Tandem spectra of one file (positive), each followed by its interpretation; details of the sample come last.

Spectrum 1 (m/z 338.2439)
110.071 | 1.00 C5H8N3+
156.077 | 0.74 C6H10N3O2+ (C12H22O lost)
292.239 | 0.05 C17H30N3O+ (CH2O2 lost)
338.243 | 0.23 precursor
ID: Tentatively 2-(dodecanoylamino)-3-(1H-imidazol-5-yl)propanoic acid, CCCCCCCCCCCC(=O)NC(Cc1cnc[nH]1)C(=O)O or a related isomer (C18H31N3O3, [M+H]+). Likely class: Carboxylic acids and derivatives. (p = 0.61). RT 334 s.
Structure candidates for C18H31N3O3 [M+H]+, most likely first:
- 2-(dodecanoylamino)-3-(1H-imidazol-5-yl)propanoic acid, CCCCCCCCCCCC(=O)NC(Cc1cnc[nH]1)C(=O)O, p=61%
- not listed, p=39%

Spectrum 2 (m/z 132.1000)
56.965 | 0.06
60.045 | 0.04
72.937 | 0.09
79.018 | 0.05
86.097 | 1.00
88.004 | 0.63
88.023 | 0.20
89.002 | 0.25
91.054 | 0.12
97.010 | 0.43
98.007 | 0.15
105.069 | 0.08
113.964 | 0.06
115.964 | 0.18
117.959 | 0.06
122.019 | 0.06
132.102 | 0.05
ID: Ion formula C6H14NO2+; adduct and structure open. Much of the strong signal is not assigned to this ion. RT 333 s.

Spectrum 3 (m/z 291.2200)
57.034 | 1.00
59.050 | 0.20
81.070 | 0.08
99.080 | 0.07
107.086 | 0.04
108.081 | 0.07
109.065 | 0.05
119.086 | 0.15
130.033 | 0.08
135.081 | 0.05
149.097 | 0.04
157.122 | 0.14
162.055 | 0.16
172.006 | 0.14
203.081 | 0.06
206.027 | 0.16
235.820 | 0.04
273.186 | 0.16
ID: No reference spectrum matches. No confident formula. By mass alone: 99.080 C6H11O+, 81.070 C6H9+, 59.050 C3H7O+, 57.034 C3H5O+. RT 334 s.

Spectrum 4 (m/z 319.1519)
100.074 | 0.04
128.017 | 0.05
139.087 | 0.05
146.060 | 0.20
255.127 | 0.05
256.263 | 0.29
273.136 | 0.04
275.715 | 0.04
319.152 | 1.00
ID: Tentative composition C16H24NaO5+. Another ion of the same compound would help confirm this. RT 347 s.

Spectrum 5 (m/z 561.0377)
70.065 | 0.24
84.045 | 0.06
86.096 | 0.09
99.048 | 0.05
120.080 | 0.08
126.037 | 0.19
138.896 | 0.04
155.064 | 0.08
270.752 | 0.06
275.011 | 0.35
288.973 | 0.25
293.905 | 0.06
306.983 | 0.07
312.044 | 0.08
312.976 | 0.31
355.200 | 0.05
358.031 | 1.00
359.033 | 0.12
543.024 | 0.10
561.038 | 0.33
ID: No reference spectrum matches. No confident formula. By mass alone: 120.080 C8H10N+, 86.096 C5H12N+, 84.045 C4H6NO+, 70.065 C4H8N+. RT 342 s.

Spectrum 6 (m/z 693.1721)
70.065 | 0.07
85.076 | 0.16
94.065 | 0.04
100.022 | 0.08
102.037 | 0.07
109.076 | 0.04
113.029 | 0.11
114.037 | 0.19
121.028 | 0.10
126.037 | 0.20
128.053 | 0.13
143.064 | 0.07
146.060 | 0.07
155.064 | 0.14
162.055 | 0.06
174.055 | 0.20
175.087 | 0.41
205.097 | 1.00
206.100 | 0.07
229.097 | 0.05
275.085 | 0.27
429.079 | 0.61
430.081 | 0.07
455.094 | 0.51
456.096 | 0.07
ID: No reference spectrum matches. No confident formula. By mass alone: 85.076 C4H9N2+, 70.065 C4H8N+. RT 342 s.

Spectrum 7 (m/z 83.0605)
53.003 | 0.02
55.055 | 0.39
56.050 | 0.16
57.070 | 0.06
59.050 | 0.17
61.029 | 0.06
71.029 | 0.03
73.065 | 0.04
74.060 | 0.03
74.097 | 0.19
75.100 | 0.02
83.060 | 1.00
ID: C4H7N2+; most likely C4H6N2 as [M+H]+. No structure assigned. RT 339 s.

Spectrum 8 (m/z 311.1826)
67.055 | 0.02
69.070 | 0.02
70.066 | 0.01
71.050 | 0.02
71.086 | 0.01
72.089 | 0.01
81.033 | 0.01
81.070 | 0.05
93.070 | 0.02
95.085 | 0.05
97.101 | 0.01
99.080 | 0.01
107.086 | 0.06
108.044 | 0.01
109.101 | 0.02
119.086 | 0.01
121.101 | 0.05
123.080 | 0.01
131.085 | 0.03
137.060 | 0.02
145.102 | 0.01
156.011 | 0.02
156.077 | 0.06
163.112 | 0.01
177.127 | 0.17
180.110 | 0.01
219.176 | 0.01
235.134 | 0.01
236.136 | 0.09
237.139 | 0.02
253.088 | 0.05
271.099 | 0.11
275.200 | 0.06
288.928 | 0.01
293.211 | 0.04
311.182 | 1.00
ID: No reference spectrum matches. No confident formula. By mass alone: 156.077 C6H10N3O2+, 145.102 C11H13+, 131.085 C10H11+, 121.101 C9H13+, 119.086 C9H11+, 109.101 C8H13+, 108.044 C6H6NO+, 107.086 C8H11+, 99.080 C6H11O+, 97.101 C7H13+, 95.085 C7H11+, 93.070 C7H9+, 81.070 C6H9+, 81.033 C5H5O+, 71.086 C5H11+, 71.050 C4H7O+, 70.066 C4H8N+, 69.070 C5H9+, 67.055 C5H7+. RT 341 s.

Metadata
Source given for the study: food fermentation metagenome
Instrument: Q Exactive
Preparation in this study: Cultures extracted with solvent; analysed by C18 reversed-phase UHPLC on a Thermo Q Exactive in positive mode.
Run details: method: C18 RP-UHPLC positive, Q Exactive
Project: cheese cultures - Jan 2018
